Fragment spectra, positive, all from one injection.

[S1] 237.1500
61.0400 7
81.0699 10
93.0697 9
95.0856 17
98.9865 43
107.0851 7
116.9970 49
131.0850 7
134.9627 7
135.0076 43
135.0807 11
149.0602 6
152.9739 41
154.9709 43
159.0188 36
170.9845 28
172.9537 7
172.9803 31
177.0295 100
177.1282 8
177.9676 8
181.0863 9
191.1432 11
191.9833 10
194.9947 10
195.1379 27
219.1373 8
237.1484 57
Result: Low-mass fragments fit 135.0807 C9H11O+, 131.0850 C10H11+, 107.0851 C8H11+, 95.0856 C7H11+, 93.0697 C7H9+, 81.0699 C6H9+. Observed at 5.0 min.

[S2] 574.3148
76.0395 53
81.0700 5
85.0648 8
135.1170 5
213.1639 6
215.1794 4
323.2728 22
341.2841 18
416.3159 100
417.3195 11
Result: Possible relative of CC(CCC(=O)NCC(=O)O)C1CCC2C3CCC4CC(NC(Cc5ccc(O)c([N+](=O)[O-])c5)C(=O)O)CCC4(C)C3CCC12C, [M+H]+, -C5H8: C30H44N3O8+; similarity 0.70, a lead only. Ranked ion formulas (unconfirmed): C35H44NO6+, score 0.40; C28H49NO9P+, score 0.40; C27H48N3O8S+, score 0.16. Low-mass fragments fit 135.1170 C10H15+, 85.0648 C5H9O+, 81.0700 C6H9+, 76.0395 C2H6NO2+. Observed at 5.1 min.

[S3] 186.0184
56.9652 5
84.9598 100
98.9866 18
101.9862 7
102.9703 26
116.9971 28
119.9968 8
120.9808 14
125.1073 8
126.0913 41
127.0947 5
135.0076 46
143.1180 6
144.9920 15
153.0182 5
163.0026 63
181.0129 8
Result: No annotation. Observed at 5.1 min.

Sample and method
Source: Homo sapiens
MS platform: Q Exactive
Preparation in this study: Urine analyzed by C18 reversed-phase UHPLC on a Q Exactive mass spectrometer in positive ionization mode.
Sample metadata: method: C18 RP-UHPLC positive mode, Q Exactive; material: urine; clinical group: healthy
Title: SEED Grants - - Urine
Repository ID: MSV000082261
